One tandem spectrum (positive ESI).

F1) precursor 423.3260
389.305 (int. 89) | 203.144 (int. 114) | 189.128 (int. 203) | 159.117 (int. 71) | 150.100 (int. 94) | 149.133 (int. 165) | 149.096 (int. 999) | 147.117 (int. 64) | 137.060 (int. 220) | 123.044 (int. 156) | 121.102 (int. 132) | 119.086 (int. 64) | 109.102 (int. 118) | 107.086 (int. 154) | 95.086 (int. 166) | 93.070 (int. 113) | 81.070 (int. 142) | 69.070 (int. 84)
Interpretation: Tentative composition C29H43O2+. tR 298 s.
Fragment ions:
- 203.144 C14H19O+
- 189.128 C13H17O+
- 159.117 C12H15+
- 149.133 C11H17+
- 149.096 C10H13O+
- 147.117 C11H15+
- 137.060 C8H9O2+
- 123.044 C7H7O2+
- 121.102 C9H13+
- 119.086 C9H11+
- 109.102 C8H13+
- 107.086 C8H11+
- 95.086 C7H11+
- 93.070 C7H9+
- 81.070 C6H9+
- 69.070 C5H9+
Structure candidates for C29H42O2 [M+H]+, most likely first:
- 0.23 CC(C)=CCCC(C)=CC=CC(C)=CCCC1(C)CCc2c(C)c(O)c(C)c(C)c2O1
- 0.06 CC(C=CC1C(C)CCCC1(C)C)=CC=CC1(C)CCc2c(C)c(O)c(C)c(C)c2O1
- 0.71 not listed

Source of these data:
Organism or sample type: Mus musculus
MS platform: Q-Exactive
Sample: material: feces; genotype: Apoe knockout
Dataset: ApoEKO IHC mousegut
